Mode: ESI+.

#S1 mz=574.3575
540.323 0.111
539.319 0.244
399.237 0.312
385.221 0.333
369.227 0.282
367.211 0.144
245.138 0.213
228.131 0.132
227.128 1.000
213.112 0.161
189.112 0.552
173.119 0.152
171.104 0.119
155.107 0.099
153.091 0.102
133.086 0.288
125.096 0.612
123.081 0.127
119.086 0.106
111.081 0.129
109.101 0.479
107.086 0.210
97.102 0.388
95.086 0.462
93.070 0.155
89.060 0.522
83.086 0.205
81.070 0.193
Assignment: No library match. Ranked ion formulas (unconfirmed): C29H52NO10+ (score 0.70, explains 96%). Under C29H52NO10+: peaks explained: 399.237 C21H35O7+, 385.221 C20H33O7+, 369.227 C20H33O6+, 367.211 C20H31O6+, 245.138 C12H21O5+, 227.128 C12H19O4+, 213.112 C11H17O4+, 189.112 C9H17O4+, 155.107 C9H15O2+, 153.091 C9H13O2+, 133.086 C6H13O3+, 119.086 C9H11+, 111.081 C7H11O+, 109.101 C8H13+, 107.086 C8H11+, 97.102 C7H13+, 95.086 C7H11+, 93.070 C7H9+, 89.060 C4H9O2+, 83.086 C6H11+, 81.070 C6H9+. Mass differences fit H2O + NH3 to 539.319. RT 311 s.

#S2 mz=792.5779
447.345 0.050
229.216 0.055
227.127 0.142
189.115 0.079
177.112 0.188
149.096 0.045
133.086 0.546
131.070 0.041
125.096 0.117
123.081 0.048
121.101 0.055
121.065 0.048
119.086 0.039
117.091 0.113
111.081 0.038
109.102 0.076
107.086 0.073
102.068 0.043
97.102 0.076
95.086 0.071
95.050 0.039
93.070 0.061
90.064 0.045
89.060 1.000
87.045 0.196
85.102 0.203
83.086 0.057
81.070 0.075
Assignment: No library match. No confident formula. Small ions: 133.086 C6H13O3+, 121.101 C9H13+, 117.091 C6H13O2+, 109.102 C8H13+, 107.086 C8H11+, 97.102 C7H13+, 95.086 C7H11+, 93.070 C7H9+, 89.060 C4H9O2+, 87.045 C4H7O2+, 85.102 C6H13+, 83.086 C6H11+, 81.070 C6H9+. RT 313 s.

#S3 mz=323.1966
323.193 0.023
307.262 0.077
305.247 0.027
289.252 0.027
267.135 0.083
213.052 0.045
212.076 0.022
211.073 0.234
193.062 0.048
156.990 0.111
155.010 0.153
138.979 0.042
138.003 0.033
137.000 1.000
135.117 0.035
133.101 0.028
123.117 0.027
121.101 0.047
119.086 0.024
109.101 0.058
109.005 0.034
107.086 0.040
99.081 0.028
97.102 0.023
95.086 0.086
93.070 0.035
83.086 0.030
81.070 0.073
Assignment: Ion formula C17H27N2O4+; adduct and structure open. This scan alone may not settle the call. Some main peaks are unassigned, so the spectrum may be mixed. RT 313 s.

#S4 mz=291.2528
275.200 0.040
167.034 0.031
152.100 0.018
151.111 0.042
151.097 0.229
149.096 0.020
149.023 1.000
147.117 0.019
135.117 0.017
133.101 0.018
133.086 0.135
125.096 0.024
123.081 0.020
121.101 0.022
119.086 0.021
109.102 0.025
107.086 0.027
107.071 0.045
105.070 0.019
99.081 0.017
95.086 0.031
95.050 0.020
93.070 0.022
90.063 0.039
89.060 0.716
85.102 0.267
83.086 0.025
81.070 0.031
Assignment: Ion C16H35O4+, likely [M+H]+ of C16H34O4; structure open. Likely class: Organooxygen compounds. RT 317 s.
Peak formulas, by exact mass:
151.111 = C10H15O+ (C6H20O3 lost)
151.097 = C6H15O4+ (C10H20 lost)
107.071 = C4H11O3+ (C12H24O lost)
85.102 = C6H13+
Chance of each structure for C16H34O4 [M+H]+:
2-[2-(2-decoxyethoxy)ethoxy]ethanol, CCCCCCCCCCOCCOCCOCCO (0.22)
2-[2-(2-decan-2-yloxyethoxy)ethoxy]ethanol, CCCCCCCCC(C)OCCOCCOCCO (0.03)
not listed (0.75)

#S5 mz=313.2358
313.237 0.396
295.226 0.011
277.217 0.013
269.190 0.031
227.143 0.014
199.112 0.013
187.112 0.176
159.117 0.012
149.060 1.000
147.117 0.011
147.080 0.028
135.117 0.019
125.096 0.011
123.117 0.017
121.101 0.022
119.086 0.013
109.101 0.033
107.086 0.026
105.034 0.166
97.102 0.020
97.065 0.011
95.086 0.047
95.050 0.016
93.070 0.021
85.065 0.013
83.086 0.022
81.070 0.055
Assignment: Best ion formula, uncertain: C18H33O4+. This scan alone may not settle the call. RT 317 s.
Peak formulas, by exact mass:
313.237 = C18H33O4+ (precursor)
149.060 = C9H9O2+ (C9H24O2 lost)
105.034 = C7H5O+
95.086 = C7H11+
81.070 = C6H9+

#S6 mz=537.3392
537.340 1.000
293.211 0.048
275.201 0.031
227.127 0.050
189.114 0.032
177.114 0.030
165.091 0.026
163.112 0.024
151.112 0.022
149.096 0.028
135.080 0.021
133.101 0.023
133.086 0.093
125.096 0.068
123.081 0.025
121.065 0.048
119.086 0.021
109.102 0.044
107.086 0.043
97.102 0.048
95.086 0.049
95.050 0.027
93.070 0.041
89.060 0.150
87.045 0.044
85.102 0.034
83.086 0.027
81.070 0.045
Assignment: Tentatively CC(C)(C)CC(C)(C)c1ccc(OCCOCCOCCOCCOCCOCCOCCO)cc1 (C28H50O8, [M+Na]+). Likely class: Benzene and substituted derivatives. Another ion of the same compound would help confirm this. RT 319 s.
Peak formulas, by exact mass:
537.340 = C28H50NaO8+ (precursor)
293.211 = C18H29O3+
275.201 = C18H27O2+
227.127 = C12H19O4+
165.091 = C10H13O2+
163.112 = C11H15O+
151.112 = C10H15O+
149.096 = C10H13O+
133.101 = C10H13+
121.065 = C8H9O+
119.086 = C9H11+
109.102 = C8H13+
107.086 = C8H11+
97.102 = C7H13+
95.086 = C7H11+
95.050 = C6H7O+
93.070 = C7H9+
87.045 = C4H7O2+
85.102 = C6H13+
83.086 = C6H11+
81.070 = C6H9+

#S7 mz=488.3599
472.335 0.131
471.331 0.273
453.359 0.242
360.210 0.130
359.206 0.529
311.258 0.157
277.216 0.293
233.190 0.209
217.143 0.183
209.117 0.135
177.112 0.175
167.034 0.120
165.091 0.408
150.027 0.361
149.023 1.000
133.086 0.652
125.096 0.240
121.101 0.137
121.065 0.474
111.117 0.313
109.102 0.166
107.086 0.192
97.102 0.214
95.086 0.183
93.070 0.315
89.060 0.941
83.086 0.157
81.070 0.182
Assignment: Tentatively CC(C)(C)CC(C)(C)c1ccc(OCCOCCOCCOCCOCCOCCO)cc1 (C26H46O7, [M+NH4]+). This scan alone may not settle the call. RT 320 s.
Peak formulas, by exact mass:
471.331 = C26H47O7+ (NH3 lost)
359.206 = C18H31O7+ (C8H19N lost)
311.258 = C19H35O3+ (C7H15NO4 lost)
233.190 = C16H25O+
217.143 = C11H21O4+
209.117 = C12H17O3+
167.034 = C8H7O4+
165.091 = C10H13O2+
149.023 = C8H5O3+
121.101 = C9H13+
121.065 = C8H9O+
111.117 = C8H15+
109.102 = C8H13+
107.086 = C8H11+
97.102 = C7H13+
95.086 = C7H11+
93.070 = C7H9+
83.086 = C6H11+
81.070 = C6H9+
Chance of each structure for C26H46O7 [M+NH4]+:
CC(C)(C)CC(C)(C)c1ccc(OCCOCCOCCOCCOCCOCCO)cc1 (0.60)
not listed (0.40)

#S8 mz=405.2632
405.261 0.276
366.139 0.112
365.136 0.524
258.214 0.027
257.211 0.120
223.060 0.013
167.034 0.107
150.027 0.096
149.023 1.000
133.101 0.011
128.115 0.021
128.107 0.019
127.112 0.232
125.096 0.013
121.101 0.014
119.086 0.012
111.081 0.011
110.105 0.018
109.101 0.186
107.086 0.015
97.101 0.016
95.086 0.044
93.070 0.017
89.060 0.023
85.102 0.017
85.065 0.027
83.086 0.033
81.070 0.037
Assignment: Ion C24H37O5+, likely [M+H]+ of C24H36O5; structure open. RT 320 s.
Peak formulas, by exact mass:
405.261 = C24H37O5+ (precursor)
257.211 = C15H29O3+ (C9H8O2 lost)
167.034 = C8H7O4+
149.023 = C8H5O3+
127.112 = C8H15O+
109.101 = C8H13+
95.086 = C7H11+

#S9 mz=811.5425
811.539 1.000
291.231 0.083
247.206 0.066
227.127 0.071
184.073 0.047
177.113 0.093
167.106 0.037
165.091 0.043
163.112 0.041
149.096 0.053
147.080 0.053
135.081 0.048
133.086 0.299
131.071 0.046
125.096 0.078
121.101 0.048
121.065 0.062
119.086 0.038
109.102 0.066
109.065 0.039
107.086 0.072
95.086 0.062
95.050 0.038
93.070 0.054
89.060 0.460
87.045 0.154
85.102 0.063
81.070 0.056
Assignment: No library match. No confident formula. Small ions: 163.112 C11H15O+, 149.096 C10H13O+, 133.086 C6H13O3+, 131.071 C6H11O3+, 121.101 C9H13+, 121.065 C8H9O+, 119.086 C9H11+, 109.102 C8H13+, 109.065 C7H9O+, 107.086 C8H11+, 95.086 C7H11+, 95.050 C6H7O+, 93.070 C7H9+, 89.060 C4H9O2+, 87.045 C4H7O2+, 85.102 C6H13+, 81.070 C6H9+. RT 320 s.

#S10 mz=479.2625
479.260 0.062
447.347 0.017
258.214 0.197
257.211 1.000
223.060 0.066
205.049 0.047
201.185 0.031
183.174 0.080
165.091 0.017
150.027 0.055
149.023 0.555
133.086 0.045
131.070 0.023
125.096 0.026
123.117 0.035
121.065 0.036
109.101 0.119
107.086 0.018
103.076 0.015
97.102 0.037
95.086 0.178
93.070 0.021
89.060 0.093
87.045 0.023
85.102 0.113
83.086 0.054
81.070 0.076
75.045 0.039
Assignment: Best ion formula, uncertain: C21H44NaO8S+. This scan alone may not settle the call. RT 321 s.
Peak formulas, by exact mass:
479.260 = C21H44NaO8S+ (precursor)
257.211 = C15H29O3+
183.174 = C12H23O+
149.023 = C8H5O3+
133.086 = C6H13O3+
109.101 = C8H13+
95.086 = C7H11+
89.060 = C4H9O2+
85.102 = C6H13+
83.086 = C6H11+
81.070 = C6H9+
Chance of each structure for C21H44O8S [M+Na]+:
CCCCCCCCCCCCCOCCOCCOCCOCCOS(=O)(=O)O (0.34)
not listed (0.66)

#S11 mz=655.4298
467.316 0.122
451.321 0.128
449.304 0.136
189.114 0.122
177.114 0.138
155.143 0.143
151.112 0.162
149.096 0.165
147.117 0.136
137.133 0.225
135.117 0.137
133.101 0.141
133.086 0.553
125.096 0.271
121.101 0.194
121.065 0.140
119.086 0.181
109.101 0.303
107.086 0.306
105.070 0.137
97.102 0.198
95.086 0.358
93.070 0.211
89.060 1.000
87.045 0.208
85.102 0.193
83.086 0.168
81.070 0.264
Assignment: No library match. No confident formula. Small ions: 155.143 C10H19O+, 151.112 C10H15O+, 149.096 C10H13O+, 147.117 C11H15+, 137.133 C10H17+, 135.117 C10H15+, 133.101 C10H13+, 133.086 C6H13O3+, 121.101 C9H13+, 121.065 C8H9O+, 119.086 C9H11+, 109.101 C8H13+, 107.086 C8H11+, 105.070 C8H9+, 97.102 C7H13+, 95.086 C7H11+, 93.070 C7H9+, 89.060 C4H9O2+, 87.045 C4H7O2+, 85.102 C6H13+, 83.086 C6H11+, 81.070 C6H9+. RT 322 s.

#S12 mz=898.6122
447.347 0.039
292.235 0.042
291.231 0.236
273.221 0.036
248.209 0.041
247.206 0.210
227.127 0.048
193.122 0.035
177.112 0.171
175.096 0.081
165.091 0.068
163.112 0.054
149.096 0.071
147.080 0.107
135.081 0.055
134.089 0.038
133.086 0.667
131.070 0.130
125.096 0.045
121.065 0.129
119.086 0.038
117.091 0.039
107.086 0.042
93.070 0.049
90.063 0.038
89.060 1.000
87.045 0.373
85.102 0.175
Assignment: [M+NH4]+ of C45H84O16; a weak lead is CCCCCCCCCc1ccc(OCCOCCOCCOCCOCCOCCOCCOCCOCCOCCOCCOCCOCCOCCOCCO)cc1 or something close to it. RT 323 s.
Peak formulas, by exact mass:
291.231 = C19H31O2+
247.206 = C17H27O+
227.127 = C12H19O4+
177.112 = C8H17O4+
175.096 = C8H15O4+
165.091 = C10H13O2+
163.112 = C11H15O+
149.096 = C10H13O+
147.080 = C10H11O+
133.086 = C6H13O3+
131.070 = C6H11O3+
121.065 = C8H9O+
107.086 = C8H11+
93.070 = C7H9+
89.060 = C4H9O2+
87.045 = C4H7O2+
85.102 = C6H13+
Chance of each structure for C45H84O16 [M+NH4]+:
CCCCCCCCCc1ccc(OCCOCCOCCOCCOCCOCCOCCOCCOCCOCCOCCOCCOCCOCCOCCO)cc1 (0.39)
CCC(C)CCC(CC)c1ccc(OCCOCCOCCOCCOCCOCCOCCOCCOCCOCCOCCOCCOCCOCCOCCO)cc1 (0.04)
not listed (0.57)

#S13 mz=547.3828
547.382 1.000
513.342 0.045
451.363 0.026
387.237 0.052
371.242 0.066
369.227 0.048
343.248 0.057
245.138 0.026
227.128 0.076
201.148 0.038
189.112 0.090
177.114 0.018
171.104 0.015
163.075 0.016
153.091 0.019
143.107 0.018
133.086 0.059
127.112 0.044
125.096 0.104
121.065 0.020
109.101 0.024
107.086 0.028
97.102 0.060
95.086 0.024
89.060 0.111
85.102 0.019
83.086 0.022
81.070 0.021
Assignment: Ion C27H56NaO9+, likely [M+Na]+ of C27H56O9; structure open. Likely class: Organooxygen compounds. Another ion of the same compound would help confirm this. RT 323 s.
Peak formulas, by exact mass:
547.382 = C27H56NaO9+ (precursor)
451.363 = C24H51O7+ (C3H5NaO2 lost)
245.138 = C12H21O5+
227.128 = C12H19O4+
201.148 = C11H21O3+
189.112 = C9H17O4+
163.075 = C10H11O2+
153.091 = C9H13O2+
143.107 = C8H15O2+
133.086 = C6H13O3+
127.112 = C8H15O+
121.065 = C8H9O+
109.101 = C8H13+
107.086 = C8H11+
97.102 = C7H13+
95.086 = C7H11+
89.060 = C4H9O2+
85.102 = C6H13+
83.086 = C6H11+
81.070 = C6H9+

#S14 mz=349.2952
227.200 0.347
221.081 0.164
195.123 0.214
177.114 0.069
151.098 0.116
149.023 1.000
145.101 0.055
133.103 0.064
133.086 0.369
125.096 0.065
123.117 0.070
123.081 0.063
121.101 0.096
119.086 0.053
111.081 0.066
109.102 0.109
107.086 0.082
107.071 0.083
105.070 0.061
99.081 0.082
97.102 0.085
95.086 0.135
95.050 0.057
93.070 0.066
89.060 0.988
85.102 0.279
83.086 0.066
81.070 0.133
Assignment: Ion C19H41O5+, likely [M+H]+ of C19H40O5; structure open. Likely class: Organooxygen compounds. RT 327 s.
Peak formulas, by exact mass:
195.123 = C8H19O5+ (C11H22 lost)
145.101 = C11H13+
123.117 = C9H15+
121.101 = C9H13+
119.086 = C9H11+
111.081 = C7H11O+
109.102 = C8H13+
107.086 = C8H11+
107.071 = C4H11O3+
105.070 = C8H9+
99.081 = C6H11O+
97.102 = C7H13+
95.086 = C7H11+
95.050 = C6H7O+
93.070 = C7H9+
85.102 = C6H13+
83.086 = C6H11+
81.070 = C6H9+
Chance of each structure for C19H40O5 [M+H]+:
2-[2-[2-(2-undecoxyethoxy)ethoxy]ethoxy]ethanol, CCCCCCCCCCCOCCOCCOCCOCCO (0.48)
2-[2-[2-[2-(3-methyldecoxy)ethoxy]ethoxy]ethoxy]ethanol, CCCCCCCC(C)CCOCCOCCOCCOCCO (0.08)
2-[2-[2-[2-(9-methyldecoxy)ethoxy]ethoxy]ethoxy]ethanol, CC(C)CCCCCCCCOCCOCCOCCOCCO (0.06)
2-[2-[2-[2-(2-methyldecoxy)ethoxy]ethoxy]ethoxy]ethanol, CCCCCCCCC(C)COCCOCCOCCOCCO (0.04)
2-[2-[2-[2-(8-methyldecoxy)ethoxy]ethoxy]ethoxy]ethanol, CCC(C)CCCCCCCOCCOCCOCCOCCO (0.03)
not listed (0.31)

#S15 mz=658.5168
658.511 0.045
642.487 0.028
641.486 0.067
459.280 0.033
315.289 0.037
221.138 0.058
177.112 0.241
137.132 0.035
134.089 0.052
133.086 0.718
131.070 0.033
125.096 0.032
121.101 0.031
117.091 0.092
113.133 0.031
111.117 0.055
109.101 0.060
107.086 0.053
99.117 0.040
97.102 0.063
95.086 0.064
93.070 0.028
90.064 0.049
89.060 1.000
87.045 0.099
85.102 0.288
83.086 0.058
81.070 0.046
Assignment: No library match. No confident formula. Small ions: 133.086 C6H13O3+, 117.091 C6H13O2+, 111.117 C8H15+, 109.101 C8H13+, 107.086 C8H11+, 97.102 C7H13+, 95.086 C7H11+, 89.060 C4H9O2+, 87.045 C4H7O2+, 85.102 C6H13+, 83.086 C6H11+. RT 328 s.

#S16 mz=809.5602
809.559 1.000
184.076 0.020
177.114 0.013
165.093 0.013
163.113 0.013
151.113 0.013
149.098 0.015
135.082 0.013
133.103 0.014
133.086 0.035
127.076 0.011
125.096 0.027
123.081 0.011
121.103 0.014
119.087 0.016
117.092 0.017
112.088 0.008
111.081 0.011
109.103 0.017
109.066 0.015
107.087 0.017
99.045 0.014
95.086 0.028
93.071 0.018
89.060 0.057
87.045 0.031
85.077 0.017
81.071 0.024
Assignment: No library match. No confident formula. Small ions: 133.086 C6H13O3+, 111.081 C7H11O+, 95.086 C7H11+, 89.060 C4H9O2+, 81.071 C6H9+. RT 345 s.

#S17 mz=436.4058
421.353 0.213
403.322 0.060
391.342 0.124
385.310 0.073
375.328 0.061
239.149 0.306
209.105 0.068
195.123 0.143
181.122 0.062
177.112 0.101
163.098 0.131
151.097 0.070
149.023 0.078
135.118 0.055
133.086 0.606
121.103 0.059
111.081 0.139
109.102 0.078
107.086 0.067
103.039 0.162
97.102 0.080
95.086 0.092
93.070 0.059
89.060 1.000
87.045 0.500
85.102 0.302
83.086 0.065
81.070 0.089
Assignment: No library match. No confident formula. Small ions: 151.097 C6H15O4+, 133.086 C6H13O3+, 111.081 C7H11O+, 109.102 C8H13+, 107.086 C8H11+, 103.039 C4H7O3+, 97.102 C7H13+, 95.086 C7H11+, 93.070 C7H9+, 89.060 C4H9O2+, 87.045 C4H7O2+, 85.102 C6H13+, 83.086 C6H11+, 81.070 C6H9+. RT 350 s.

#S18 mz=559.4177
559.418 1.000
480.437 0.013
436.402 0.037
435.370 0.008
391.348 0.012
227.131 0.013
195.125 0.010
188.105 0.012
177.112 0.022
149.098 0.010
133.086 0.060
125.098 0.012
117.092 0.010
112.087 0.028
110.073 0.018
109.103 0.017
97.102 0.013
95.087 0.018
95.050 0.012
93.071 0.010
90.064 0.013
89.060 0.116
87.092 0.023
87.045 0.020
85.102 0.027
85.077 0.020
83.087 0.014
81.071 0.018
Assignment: [M+Na]+ of C29H60O8; a weak lead is CCCCCCCCCCCCOCCOCCOCCOCCOCCCCCOCCOCCO or something close to it. Likely class: Organooxygen compounds. Another ion of the same compound would help confirm this. RT 354 s.
Peak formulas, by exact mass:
559.418 = C29H60NaO8+ (precursor)
93.071 = C7H9+
87.045 = C4H7O2+
85.102 = C6H13+

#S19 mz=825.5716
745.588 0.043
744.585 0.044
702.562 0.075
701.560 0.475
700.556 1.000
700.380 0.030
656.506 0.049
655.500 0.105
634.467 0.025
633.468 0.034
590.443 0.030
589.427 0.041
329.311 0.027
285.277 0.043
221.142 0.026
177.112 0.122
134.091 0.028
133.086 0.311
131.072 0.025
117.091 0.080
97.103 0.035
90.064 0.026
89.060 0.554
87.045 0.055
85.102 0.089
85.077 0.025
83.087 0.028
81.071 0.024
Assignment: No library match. No confident formula. Small ions: 133.086 C6H13O3+, 117.091 C6H13O2+, 89.060 C4H9O2+, 87.045 C4H7O2+, 85.102 C6H13+. RT 364 s.

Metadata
Listed for the study as a whole: Homo sapiens, environmental samples
Acquired on: Orbitrap (Q-Exactive)
Study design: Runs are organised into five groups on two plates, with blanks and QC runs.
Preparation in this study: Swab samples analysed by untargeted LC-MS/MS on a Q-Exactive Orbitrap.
Material: swab
Accession: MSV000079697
